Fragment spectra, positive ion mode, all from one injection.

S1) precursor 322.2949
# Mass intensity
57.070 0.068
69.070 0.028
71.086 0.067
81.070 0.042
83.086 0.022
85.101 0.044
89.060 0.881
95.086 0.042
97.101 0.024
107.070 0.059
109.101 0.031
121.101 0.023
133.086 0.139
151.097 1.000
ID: Likely 2-[2-(2-undecoxyethoxy)ethoxy]ethanol, CCCCCCCCCCCOCCOCCOCCO or a close isomer (C17H36O4, [M+NH4]+). Class: Organooxygen compounds. RT 5.3 min.
Possible structures for C17H36O4 [M+NH4]+ (probability): 2-[2-(2-undecoxyethoxy)ethoxy]ethanol, CCCCCCCCCCCOCCOCCOCCO (0.71); something else (0.29)
Annotated peaks: 57.070 C4H9+; 71.086 C5H11+; 81.070 C6H9+; 85.101 C6H13+; 95.086 C7H11+; 107.070 C4H11O3+; 151.097 C6H15O4+

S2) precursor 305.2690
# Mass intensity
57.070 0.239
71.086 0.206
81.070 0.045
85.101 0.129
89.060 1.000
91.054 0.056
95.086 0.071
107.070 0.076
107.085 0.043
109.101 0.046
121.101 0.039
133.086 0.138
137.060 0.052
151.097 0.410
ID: [M+H]+ of C17H36O4; a weak lead is 2-[2-(2-undecoxyethoxy)ethoxy]ethanol, CCCCCCCCCCCOCCOCCOCCO or something close to it. Class: Organooxygen compounds. RT 5.3 min.
Possible structures for C17H36O4 [M+H]+ (probability): 2-[2-(2-undecoxyethoxy)ethoxy]ethanol, CCCCCCCCCCCOCCOCCOCCO (0.62); something else (0.38)
Annotated peaks: 57.070 C4H9+; 71.086 C5H11+; 81.070 C6H9+; 85.101 C6H13+; 91.054 C7H7+; 95.086 C7H11+; 107.070 C4H11O3+; 107.085 C8H11+; 109.101 C8H13+; 151.097 C6H15O4+

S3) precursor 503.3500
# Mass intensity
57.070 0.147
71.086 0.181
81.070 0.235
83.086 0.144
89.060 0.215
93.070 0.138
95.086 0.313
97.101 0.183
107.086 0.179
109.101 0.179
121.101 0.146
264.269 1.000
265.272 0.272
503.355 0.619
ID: Fragments with one fitting formula: 109.101 C8H13+, 107.086 C8H11+, 97.101 C7H13+, 95.086 C7H11+, 93.070 C7H9+, 89.060 C4H9O2+, 83.086 C6H11+, 81.070 C6H9+, 71.086 C5H11+, 57.070 C4H9+. Possible markers: 89.060 (polyethylene glycol unit). Candidate ion formulas, none certain: C26H51N2O5S+ 0.16. RT 5.4 min.

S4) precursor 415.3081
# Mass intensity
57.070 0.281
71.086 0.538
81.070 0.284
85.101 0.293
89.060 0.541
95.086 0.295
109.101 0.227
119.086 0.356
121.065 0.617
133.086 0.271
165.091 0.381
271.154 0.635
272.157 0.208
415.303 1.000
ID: Best ion formula, uncertain: C23H43O6+. Another ion of the same compound would help confirm this. RT 5.4 min.
Annotated peaks: 57.070 C4H9+; 71.086 C5H11+; 81.070 C6H9+; 85.101 C6H13+; 95.086 C7H11+; 109.101 C8H13+; 119.086 C9H11+; 121.065 C8H9O+; 165.091 C10H13O2+; 271.154 C14H23O5+; 415.303 C23H43O6+ precursor

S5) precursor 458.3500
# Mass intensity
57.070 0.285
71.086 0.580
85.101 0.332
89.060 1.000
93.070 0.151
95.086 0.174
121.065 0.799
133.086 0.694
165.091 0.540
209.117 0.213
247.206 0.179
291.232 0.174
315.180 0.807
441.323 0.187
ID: [M+NH4]+ of C25H44O6; a weak lead is CCCCCCCCCc1ccc(OCCOCCOCCOCCOCCO)cc1 or something close to it. RT 5.4 min.
Possible structures for C25H44O6 [M+NH4]+ (probability): CCCCCCC(C)(C)c1ccc(OCCOCCOCCOCCOCCO)cc1 (0.28); CCCCCCCCCc1ccc(OCCOCCOCCOCCOCCO)cc1 (0.14); something else (0.58)
Annotated peaks: 57.070 C4H9+; 71.086 C5H11+; 85.101 C6H13+; 93.070 C7H9+; 95.086 C7H11+; 121.065 C8H9O+; 165.091 C10H13O2+; 209.117 C12H17O3+; 247.206 C17H27O+; 315.180 C16H27O6+; 441.323 C25H45O6+

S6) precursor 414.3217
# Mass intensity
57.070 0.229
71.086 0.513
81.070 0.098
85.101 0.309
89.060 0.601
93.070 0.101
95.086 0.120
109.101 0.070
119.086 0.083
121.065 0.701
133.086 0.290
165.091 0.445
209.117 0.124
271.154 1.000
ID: [M+NH4]+ of C23H40O5; a weak lead is nonoxynol 4, CCCCCCCCCc1ccc(OCCOCCOCCOCCO)cc1 or something close to it. RT 5.4 min.
Possible structures for C23H40O5 [M+NH4]+ (probability): CCCCCCC(C)(C)c1ccc(OCCOCCOCCOCCO)cc1 (0.30); nonoxynol 4, CCCCCCCCCc1ccc(OCCOCCOCCOCCO)cc1 (0.19); something else (0.51)
Annotated peaks: 57.070 C4H9+; 71.086 C5H11+; 81.070 C6H9+; 85.101 C6H13+; 93.070 C7H9+; 95.086 C7H11+; 109.101 C8H13+; 119.086 C9H11+; 121.065 C8H9O+; 165.091 C10H13O2+; 209.117 C12H17O3+; 271.154 C14H23O5+

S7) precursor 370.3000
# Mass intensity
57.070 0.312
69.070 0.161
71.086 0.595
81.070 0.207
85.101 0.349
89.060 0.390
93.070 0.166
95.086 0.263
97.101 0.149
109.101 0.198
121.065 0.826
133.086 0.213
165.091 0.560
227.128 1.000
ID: Fragments with one fitting formula: 109.101 C8H13+, 97.101 C7H13+, 95.086 C7H11+, 93.070 C7H9+, 89.060 C4H9O2+, 85.101 C6H13+, 81.070 C6H9+, 71.086 C5H11+, 69.070 C5H9+, 57.070 C4H9+. Possible markers: 89.060 (polyethylene glycol unit). RT 5.4 min.

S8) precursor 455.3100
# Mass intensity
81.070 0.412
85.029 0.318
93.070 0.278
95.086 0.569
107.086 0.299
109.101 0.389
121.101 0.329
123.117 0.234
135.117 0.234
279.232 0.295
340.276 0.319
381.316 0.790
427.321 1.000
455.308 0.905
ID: Fragments with one fitting formula: 135.117 C10H15+, 123.117 C9H15+, 109.101 C8H13+, 107.086 C8H11+, 95.086 C7H11+, 93.070 C7H9+, 85.029 C4H5O2+, 81.070 C6H9+. RT 5.4 min.

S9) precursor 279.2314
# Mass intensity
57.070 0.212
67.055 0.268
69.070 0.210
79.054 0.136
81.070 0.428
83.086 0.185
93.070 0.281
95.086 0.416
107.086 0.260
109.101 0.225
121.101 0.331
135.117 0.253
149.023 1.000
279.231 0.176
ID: The ion is C18H31O2+. Class: Fatty Acyls. RT 5.4 min.
Annotated peaks: 57.070 C4H9+; 67.055 C5H7+; 69.070 C5H9+; 79.054 C6H7+; 81.070 C6H9+; 83.086 C6H11+; 93.070 C7H9+; 95.086 C7H11+; 107.086 C8H11+; 109.101 C8H13+; 135.117 C10H15+; 279.231 C18H31O2+ precursor

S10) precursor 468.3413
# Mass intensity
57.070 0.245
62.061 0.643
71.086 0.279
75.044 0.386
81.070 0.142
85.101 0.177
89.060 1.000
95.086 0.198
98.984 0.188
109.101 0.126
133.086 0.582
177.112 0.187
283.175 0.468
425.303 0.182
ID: A weak lead: LPE O-18:0, C23H50NO6P, [M+H]+. RT 5.4 min.
Annotated peaks: 57.070 C4H9+; 62.061 C2H8NO+; 71.086 C5H11+; 75.044 C3H7O2+; 81.070 C6H9+; 85.101 C6H13+; 95.086 C7H11+; 98.984 H4O4P+; 109.101 C8H13+; 425.303 C21H46O6P+

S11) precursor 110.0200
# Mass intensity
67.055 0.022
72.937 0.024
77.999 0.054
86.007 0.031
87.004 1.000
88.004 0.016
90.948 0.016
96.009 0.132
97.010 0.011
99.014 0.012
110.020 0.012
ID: Probably not a sample metabolite as such: magnesium adduct ion, MgC2H4N3O+. This scan alone may not settle the call. RT 5.4 min.

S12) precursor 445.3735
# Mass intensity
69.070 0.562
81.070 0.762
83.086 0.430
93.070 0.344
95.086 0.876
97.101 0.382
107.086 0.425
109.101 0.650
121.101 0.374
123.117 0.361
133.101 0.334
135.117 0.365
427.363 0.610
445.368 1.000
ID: Neutral losses: H2O to 427.363. Fragments with one fitting formula: 135.117 C10H15+, 123.117 C9H15+, 109.101 C8H13+, 107.086 C8H11+, 97.101 C7H13+, 95.086 C7H11+, 93.070 C7H9+, 83.086 C6H11+, 81.070 C6H9+, 69.070 C5H9+. Candidate ion formulas, none certain: C23H49N4O4+ 0.18. RT 5.5 min.

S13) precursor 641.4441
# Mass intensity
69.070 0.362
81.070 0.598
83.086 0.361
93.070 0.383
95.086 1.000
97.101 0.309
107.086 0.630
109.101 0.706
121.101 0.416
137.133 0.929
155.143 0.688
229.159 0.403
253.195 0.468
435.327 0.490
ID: Best ion formula, uncertain: C39H61O7+. Another ion of the same compound would help confirm this. RT 5.5 min.
Annotated peaks: 69.070 C5H9+; 81.070 C6H9+; 83.086 C6H11+; 93.070 C7H9+; 95.086 C7H11+; 97.101 C7H13+; 107.086 C8H11+; 109.101 C8H13+; 137.133 C10H17+; 155.143 C10H19O+; 229.159 C16H21O+; 253.195 C19H25+; 435.327 C30H43O2+

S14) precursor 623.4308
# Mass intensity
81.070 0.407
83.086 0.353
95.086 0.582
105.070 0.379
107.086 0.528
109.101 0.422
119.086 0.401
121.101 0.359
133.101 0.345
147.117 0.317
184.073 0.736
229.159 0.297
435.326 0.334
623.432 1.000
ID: Candidate ion formulas, none certain: C39H59O6+ 0.70; C32H64O9P+ 0.24. Top candidate: [M+H]+ of C39H58O6. If C39H59O6+: fragment formulas: 435.326 C30H43O2+, 229.159 C16H21O+, 147.117 C11H15+, 119.086 C9H11+, 109.101 C8H13+, 107.086 C8H11+, 105.070 C8H9+, 95.086 C7H11+, 83.086 C6H11+, 81.070 C6H9+. RT 5.5 min.

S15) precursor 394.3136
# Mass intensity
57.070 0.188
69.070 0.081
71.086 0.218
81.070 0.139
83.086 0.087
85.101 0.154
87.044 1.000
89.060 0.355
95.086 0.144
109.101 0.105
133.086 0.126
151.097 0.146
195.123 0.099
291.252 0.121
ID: Best ion formula, uncertain: C20H44NO6+. RT 5.5 min.
Possible structures for C20H40O6 [M+NH4]+ (probability): methyl 3-[2-[2-(2-decoxyethoxy)ethoxy]ethoxy]propanoate, CCCCCCCCCCOCCOCCOCCOCCC(=O)OC (0.27); 4-[2-[2-(2-decoxyethoxy)ethoxy]ethoxy]butanoic acid, CCCCCCCCCCOCCOCCOCCOCCCC(=O)O (0.03); something else (0.70)
Annotated peaks: 57.070 C4H9+; 69.070 C5H9+; 71.086 C5H11+; 81.070 C6H9+; 83.086 C6H11+; 85.101 C6H13+; 87.044 C4H7O2+; 89.060 C4H9O2+; 95.086 C7H11+; 109.101 C8H13+; 151.097 C6H15O4+; 195.123 C8H19O5+; 291.252 C16H35O4+

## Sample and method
Species: Homo sapiens
Instrument: Q Exactive
Study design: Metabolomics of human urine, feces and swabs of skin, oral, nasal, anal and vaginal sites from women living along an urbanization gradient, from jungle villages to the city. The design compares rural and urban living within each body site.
Extract: ethanol-water (9:1)
Method: C18 positive ESI, Q Exactive
Material: vagina
Clinical group: healthy
Study: Amerindians UrbanizationGradient
